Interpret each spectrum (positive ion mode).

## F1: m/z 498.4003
strong (>30%): 89.060 [C4H9O2+] 85.101 [C6H13+]
medium (5-30%): 133.086 [C6H13O3+] 273.243 [C16H33O3+] 229.216 [C14H29O2+] 117.091 [C6H13O2+] 177.113 [C8H17O4+] 481.372 87.044 [C4H7O2+] 99.117 [C7H15+] 141.164 [C10H21+] 131.107 [C7H15O2+] 185.190 [C12H25O+] 83.086 [C6H11+] 383.205
weak (<5%): 175.133 [C9H19O3+] 131.071 [C6H11O3+] 87.081 135.101 103.075 327.203 93.070 201.127
Assignment: [M+NH4]+ of C25H52O8; a weak lead is CCCCCCCCCCCOCCOCCOCCOCCOCCOCCOCCO or something close to it. Class: Organooxygen compounds. Confidence 0.51. Retention time: 636 s.

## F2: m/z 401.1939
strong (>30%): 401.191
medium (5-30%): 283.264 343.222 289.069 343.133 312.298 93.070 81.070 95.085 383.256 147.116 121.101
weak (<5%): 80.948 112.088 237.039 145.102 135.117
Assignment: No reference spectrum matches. No formula scored well. Small ions: 135.117 C10H15+, 121.101 C9H13+, 95.085 C7H11+, 93.070 C7H9+, 81.070 C6H9+. Retention time: 636 s.

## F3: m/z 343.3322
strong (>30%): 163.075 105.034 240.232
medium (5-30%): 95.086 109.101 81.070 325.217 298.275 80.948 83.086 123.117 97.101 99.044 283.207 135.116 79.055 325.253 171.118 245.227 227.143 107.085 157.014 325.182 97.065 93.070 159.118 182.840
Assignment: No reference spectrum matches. Candidate ion formulas, none certain: C20H43N2O2+, score 0.63. If right, neutral C20H42N2O2, [M+H]+. Under C20H43N2O2+: peaks explained: 298.275 C18H36NO2+, 240.232 C15H30NO+, 159.118 C12H15+, 135.116 C10H15+, 123.117 C9H15+, 109.101 C8H13+, 107.085 C8H11+, 99.044 C5H7O2+, 97.101 C7H13+, 97.065 C6H9O+, 95.086 C7H11+, 93.070 C7H9+, 83.086 C6H11+, 81.070 C6H9+, 79.055 C6H7+. Neutral losses: C2H7N to 298.275. Retention time: 636 s.

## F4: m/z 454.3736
strong (>30%): 89.060 [C4H9O2+] 85.101 [C6H13+]
medium (5-30%): 133.086 [C6H13O3+] 229.216 [C14H29O2+] 131.107 [C7H15O2+] 437.348 [C23H49O7+ (loss of NH3)] 283.175 [C12H27O7+ (loss of C11H25N)] 177.112 [C8H17O4+] 87.044 [C4H7O2+] 413.091
weak (<5%): 83.086 [C6H11+] 273.242 287.259 141.164 185.191 99.117 117.091 191.128
Assignment: [M+NH4]+ of C23H48O7; a weak lead is CCCCCCCCCCCOCCOCCOCCOCCOCCOCCO or something close to it. Class: Organooxygen compounds. Confidence 0.51. Retention time: 637 s.

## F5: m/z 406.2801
strong (>30%): 129.018 [C5H5O4+] 185.081 [C9H13O4+] 143.070 [C7H11O3+] 297.207 [C17H29O4+ (loss of C3H11NO3)] 161.081 [C7H13O4+] 111.044 [C6H7O2+] 115.075 [C6H11O2+] 129.055 [C6H9O3+] 315.217 [C17H31O5+ (loss of C3H9NO2)] 95.086 [C7H11+]
medium (5-30%): 329.236 83.049 [C5H7O+] 175.097 [C8H15O4+] 199.133 [C11H19O3+] 81.070 [C6H9+] 259.154 [C13H23O5+ (loss of C7H17NO2)] 267.196 342.264 [C19H36NO4+ (loss of CH2O2 + H2O)] 121.101 [C9H13+] 109.101 [C8H13+] 137.133 [C10H17+] 97.065 [C6H9O+] 135.117 [C10H15+] 280.019 247.169 93.070 [C7H9+] 243.159 [C13H23O4+ (loss of C7H17NO3)] 144.140
Assignment: Likely formula C20H36O7 ([M+NH4]+, ion C20H40NO7+). Confidence 0.87. Retention time: 639 s.

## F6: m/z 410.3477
strong (>30%): 89.060 85.101 [C6H13+]
medium (5-30%): 393.321 [C21H45O6+ (loss of NH3)] 133.086 229.216 239.149 [C10H23O6+ (loss of C11H25N)] 273.242 131.107 [C7H15O2+] 141.164 [C10H21+] 83.086 [C6H11+] 87.044 [C4H7O2+] 185.190 [C12H25O+] 200.165 [C11H22NO2+] 99.117 [C7H15+] 287.258 117.091 [C6H13O2+]
weak (<5%): 147.101 [C7H15O3+] 168.139 87.081 97.101 151.097 177.112 214.181 175.133 191.128 154.123 80.948
Assignment: [M+NH4]+ of C21H44O6; a weak lead is 2-[2-[2-[2-(2-undecoxyethoxy)ethoxy]ethoxy]ethoxy]ethanol, CCCCCCCCCCCOCCOCCOCCOCCOCCO or something close to it. Class: Organooxygen compounds. Confidence 0.51. Retention time: 639 s.

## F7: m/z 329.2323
strong (>30%): 111.044 [C6H7O2+] 161.081 [C7H13O4+ (loss of C11H20O)] 143.070 [C7H11O3+ (loss of C11H22O2)] 115.075 [C6H11O2+] 129.055 [C6H9O3+] 95.086 [C7H11+] 81.070 [C6H9+]
medium (5-30%): 297.207 [C17H29O4+ (loss of CH4O)] 83.049 [C5H7O+] 97.065 [C6H9O+] 201.164 [C15H21+ (loss of C3H12O5)] 98.984 265.180 [C16H25O3+ (loss of C2H8O2)] 247.170 [C16H23O2+ (loss of C2H10O3)] 135.117 [C10H15+ (loss of C8H18O5)] 101.060 [C5H9O2+] 109.101 [C8H13+] 219.175 [C15H23O+ (loss of C3H10O4)] 311.201 121.102 [C9H13+] 119.086 [C9H11+] 185.173 93.070 [C7H9+] 145.101 [C11H13+ (loss of C7H20O5)] 107.086 [C8H11+] 175.097 [C8H15O4+ (loss of C10H18O)] 137.133 [C10H17+ (loss of C8H16O5)]
weak (<5%): 147.065 [C6H11O4+ (loss of C12H22O)]
Assignment: Likely formula C18H32O5 ([M+H]+, ion C18H33O5+). Confidence 0.85. Retention time: 639 s.

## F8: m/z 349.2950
strong (>30%): 89.060 85.101 [C6H13+]
medium (5-30%): 131.107 [C7H15O2+] 87.044 [C4H7O2+] 103.075 [C5H11O2+] 229.216 [C14H29O2+ (loss of C5H12O3)] 83.086 [C6H11+] 87.081 [C5H11O+]
weak (<5%): 99.117 [C7H15+] 287.258 243.232 107.071 147.102 97.101 141.164 185.190 317.211 133.086
Assignment: Likely formula C19H40O5 ([M+H]+, ion C19H41O5+). Class: Organooxygen compounds. Confidence 0.97. Retention time: 641 s.
Possible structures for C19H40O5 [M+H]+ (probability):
- CCCCCCCCCCOCCOCCOCCOCC(C)O (in silico) (0.08)
- CCCCCCCCCCOCC(C)OCCOCCOCCO (in silico) (0.03)
- CCCCCCCCCCOCCOCCOCCOCCCO (in silico) (0.03)
- something else (0.86)

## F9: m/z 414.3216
strong (>30%): 271.154 [C14H23O5+ (loss of C9H21N)] 121.065 [C8H9O+] 89.060 165.091 [C10H13O2+]
medium (5-30%): 133.086 209.117 [C12H17O3+] 93.070 [C7H9+] 397.294 [C23H41O5+ (loss of NH3)] 346.242 147.081 [C10H11O+] 177.112
weak (<5%): 291.232 201.148 [C11H21O3+] 109.101 247.206 183.102 119.086 91.054 95.086 227.128 95.049 121.102 107.086 123.116 85.101
Assignment: Likely formula C23H40O5 ([M+NH4]+, ion C23H44NO5+). Confidence 0.99. Retention time: 643 s.
Possible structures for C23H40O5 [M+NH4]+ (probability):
- CCCCCCC(C)(C)c1ccc(OCCOCCOCCOCCO)cc1 (0.30)
- something else (0.70)

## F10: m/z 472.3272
strong (>30%): 103.039 [C4H7O3+] 87.044 [C4H7O2+] 197.117 [C11H17O3+] 121.065 [C8H9O+] 329.160 [C16H25O7+ (loss of C9H21N)] 135.080 [C9H11O+]
medium (5-30%): 165.091 [C10H13O2+] 177.091 [C11H13O2+] 265.144 85.101 [C6H13+] 89.060 131.070 [C6H11O3+] 149.096 [C10H13O+] 179.107 [C11H15O2+] 109.065 [C7H9O+] 209.117 [C12H17O3+] 283.154 [C15H23O5+ (loss of C10H23NO2)] 159.081 [C11H11O+] 147.065 [C6H11O4+] 247.206 [C17H27O+] 291.232 [C19H31O2+ (loss of C6H15NO5)] 133.065 [C9H9O+] 133.086 227.128 [C12H19O4+] 147.081 [C10H11O+] 93.070 [C7H9+] 235.118 [C10H19O6+] 221.118 [C13H17O3+]
Assignment: [M+NH4]+ of C25H42O7; a weak lead is CCCCCCCCCc1ccc(OCCOCCOCCOCCOCC(=O)O)cc1 or something close to it. Confidence 0.52. Retention time: 644 s.
Possible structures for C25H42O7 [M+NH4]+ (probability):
- CCCCCCCCCc1ccc(OCCOCCOCCOCCOCC(=O)O)cc1 (0.21)
- CCC(C)CCC(CC)c1ccc(OCCOCCOCCOCCOCC(=O)O)cc1 (0.09)
- CCCCCCC(C)(C)c1ccc(OCCOCCOCCOCCOCC(=O)O)cc1 (in silico) (0.05)
- something else (0.65)

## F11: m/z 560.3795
strong (>30%): 103.039 [C4H7O3+] 87.044 [C4H7O2+] 131.070 [C6H11O3+]
medium (5-30%): 291.232 [C19H31O2+] 121.065 [C8H9O+] 89.060 [C4H9O2+] 165.091 [C10H13O2+] 417.212 [C20H33O9+ (loss of C9H21N)] 135.081 [C9H11O+] 147.065 [C6H11O4+] 175.097 [C8H15O4+] 285.170 [C15H25O5+] 247.207 [C17H27O+] 560.378 [C29H54NO9+ (precursor)] 85.101 [C6H13+] 235.118 [C10H19O6+] 133.086 [C6H13O3+] 335.258 [C21H35O3+] 149.096 [C10H13O+] 179.107 [C11H15O2+] 209.117 [C12H17O3+] 93.070 [C7H9+] 91.054 [C7H7+] 147.081 [C10H11O+]
weak (<5%): 191.091 [C8H15O5+] 119.086 [C9H11+] 203.840 282.243 [C17H32NO2+]
Assignment: [M+NH4]+ of C29H50O9; a weak lead is CCCCCCCCCc1ccc(OCCOCCOCCOCCOCCOCCOCC(=O)O)cc1 or something close to it. Confidence 0.52. Retention time: 644 s.
Possible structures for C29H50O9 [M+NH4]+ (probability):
- CCCCCCCCCc1ccc(OCCOCCOCCOCCOCCOCCOCC(=O)O)cc1 (0.36)
- CCC(C)CCC(CC)c1ccc(OCCOCCOCCOCCOCCOCCOCC(=O)O)cc1 (0.08)
- something else (0.56)

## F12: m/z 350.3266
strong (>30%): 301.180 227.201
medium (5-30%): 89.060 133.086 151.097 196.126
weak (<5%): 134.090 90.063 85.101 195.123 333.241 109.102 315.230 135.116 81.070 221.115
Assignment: Likely formula C19H40O4 ([M+NH4]+, ion C19H44NO4+). Some main peaks are unassigned, so the spectrum may be mixed. Retention time: 645 s.

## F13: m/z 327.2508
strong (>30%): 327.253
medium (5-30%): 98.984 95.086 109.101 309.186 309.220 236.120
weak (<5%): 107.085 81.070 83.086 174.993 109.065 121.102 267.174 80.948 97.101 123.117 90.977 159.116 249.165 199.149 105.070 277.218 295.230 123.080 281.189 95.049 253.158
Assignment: Composition C17H36NaO4+; not identified further. This ion alone may not settle the call. Retention time: 646 s.

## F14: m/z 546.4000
strong (>30%): 89.060 133.086 291.232 [C19H31O2+] 121.065 [C8H9O+]
medium (5-30%): 247.206 [C17H27O+] 85.101 [C6H13+] 165.091 [C10H13O2+] 529.374 [C29H53O8+ (loss of NH3)] 177.112 403.233 [C20H35O8+ (loss of C9H21N)] 147.081 [C10H11O+] 209.117 [C12H17O3+] 87.044 [C4H7O2+] 335.258 149.096 [C10H13O+] 135.081 [C9H11O+] 163.112 [C11H15O+]
weak (<5%): 93.070 [C7H9+] 191.106 315.181 273.221 131.070 221.138 359.208 546.402 [C29H56NO8+ (precursor)] 211.132 91.054
Assignment: [M+NH4]+ of C29H52O8; a weak lead is CCCCCCCCCc1ccc(OCCOCCOCCOCCOCCOCCOCCO)cc1 or something close to it. Class: Benzene and substituted derivatives. Confidence 0.52. Retention time: 646 s.
Possible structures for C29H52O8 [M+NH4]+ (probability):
- CCCCCCCCCc1ccc(OCCOCCOCCOCCOCCOCCOCCO)cc1 (0.22)
- CCCCCCC(C)(C)c1ccc(OCCOCCOCCOCCOCCOCCOCCO)cc1 (0.18)
- something else (0.60)

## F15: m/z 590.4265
strong (>30%): 89.060 133.086 291.232 [C19H31O2+]
medium (5-30%): 121.065 [C8H9O+] 165.091 [C10H13O2+] 177.113 149.096 [C10H13O+] 85.101 [C6H13+] 573.401 [C31H57O9+ (loss of NH3)] 135.081 [C9H11O+] 87.044 [C4H7O2+] 147.080 [C10H11O+] 247.206 [C17H27O+] 163.112 [C11H15O+] 93.070 [C7H9+] 447.259 [C22H39O9+ (loss of C9H21N)] 209.118 [C12H17O3+] 177.127 [C12H17O+] 335.260
weak (<5%): 590.427 [C31H60NO9+ (precursor)] 125.000 107.049 91.055 107.085 496.450 534.271 527.748 566.828
Assignment: [M+NH4]+ of C31H56O9; a weak lead is CCCCCCCCCc1ccc(OCCOCCOCCOCCOCCOCCOCCOCCO)cc1 or something close to it. Class: Phenol ethers. Confidence 0.52. Retention time: 647 s.
Possible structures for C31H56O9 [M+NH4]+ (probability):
- CCCCCCCCCc1ccc(OCCOCCOCCOCCOCCOCCOCCOCCO)cc1 (0.30)
- CCCCCCC(C)(C)c1ccc(OCCOCCOCCOCCOCCOCCOCCOCCO)cc1 (0.20)
- something else (0.50)

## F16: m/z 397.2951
strong (>30%): 121.065 [C8H9O+] 89.060 271.154 [C14H23O5+ (loss of C9H18)] 165.091 [C10H13O2+]
medium (5-30%): 133.086 85.101 [C6H13+] 93.070 [C7H9+] 209.117 [C12H17O3+ (loss of C11H24O2)] 147.080 [C10H11O+] 247.205 [C17H27O+ (loss of C6H14O4)] 291.232 [C19H31O2+ (loss of C4H10O3)] 109.101 [C8H13+]
weak (<5%): 284.221 177.113 250.189 379.313 183.102 119.086 91.055 252.194 95.049 139.076 227.128 119.049 121.102 282.215
Assignment: [M+H]+ of C23H40O5; a weak lead is nonoxynol 4, CCCCCCCCCc1ccc(OCCOCCOCCOCCO)cc1 or something close to it. Confidence 0.51. Retention time: 648 s.
Possible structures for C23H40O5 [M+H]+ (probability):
- CCCCCCC(C)(C)c1ccc(OCCOCCOCCOCCO)cc1 (0.25)
- nonoxynol 4, CCCCCCCCCc1ccc(OCCOCCOCCOCCO)cc1 (0.19)
- something else (0.56)

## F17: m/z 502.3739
strong (>30%): 89.060 121.065 [C8H9O+] 133.086 165.091 [C10H13O2+] 359.207 [C18H31O7+ (loss of C9H21N)] 291.232
medium (5-30%): 485.348 [C27H49O7+ (loss of NH3)] 85.101 [C6H13+] 209.117 [C12H17O3+] 247.206 [C17H27O+] 177.113 149.096 [C10H13O+] 135.080 [C9H11O+] 147.081 [C10H11O+] 163.112 [C11H15O+] 93.070 [C7H9+]
weak (<5%): 87.045 [C4H7O2+] 335.259 119.049 [C8H7O+] 271.155 315.180 91.054 191.107 193.122
Assignment: [M+NH4]+ of C27H48O7; a weak lead is CCCCCCCCCc1ccc(OCCOCCOCCOCCOCCOCCO)cc1 or something close to it. Class: Benzene and substituted derivatives. Confidence 0.51. Retention time: 649 s.
Possible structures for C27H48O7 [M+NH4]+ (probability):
- CCCCCCC(C)(C)c1ccc(OCCOCCOCCOCCOCCOCCO)cc1 (0.21)
- CCCCCCCCCc1ccc(OCCOCCOCCOCCOCCOCCO)cc1 (0.14)
- something else (0.65)

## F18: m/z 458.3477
strong (>30%): 121.065 [C8H9O+] 315.181 [C16H27O6+ (loss of C9H21N)] 89.060 133.086 165.091 [C10H13O2+] 441.322 [C25H45O6+ (loss of NH3)]
medium (5-30%): 209.117 [C12H17O3+] 291.232 85.101 [C6H13+] 147.081 [C10H11O+] 149.096 [C10H13O+] 135.081 [C9H11O+] 93.070 [C7H9+] 177.113 247.206 [C17H27O+] 227.128 [C12H19O4+] 163.112 [C11H15O+]
weak (<5%): 91.054 [C7H7+] 119.049 [C8H7O+] 271.154 335.259 87.044 95.049 119.086 139.076
Assignment: [M+NH4]+ of C25H44O6; a weak lead is CCCCCCCCCc1ccc(OCCOCCOCCOCCOCCO)cc1 or something close to it. Class: Benzene and substituted derivatives. Confidence 0.51. Retention time: 650 s.
Possible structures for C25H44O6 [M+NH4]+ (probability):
- CCCCCCC(C)(C)c1ccc(OCCOCCOCCOCCOCCO)cc1 (0.28)
- CCCCCCCCCc1ccc(OCCOCCOCCOCCOCCO)cc1 (0.14)
- something else (0.58)

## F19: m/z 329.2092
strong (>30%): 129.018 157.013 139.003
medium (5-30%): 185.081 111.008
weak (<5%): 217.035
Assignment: Composition C19H30NaO3+; not identified further. This ion alone may not settle the call. Some main peaks are unassigned, so the spectrum may be mixed. Retention time: 651 s.

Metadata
Source given for the study: environmental samples
Mass spectrometer: Q Exactive
Sample: setting: coral reef; material: reef water dissolved organic matter
Dataset: Moorea2021 Diel PearlJam Recharge
Keywords: Coral reefs, DOM
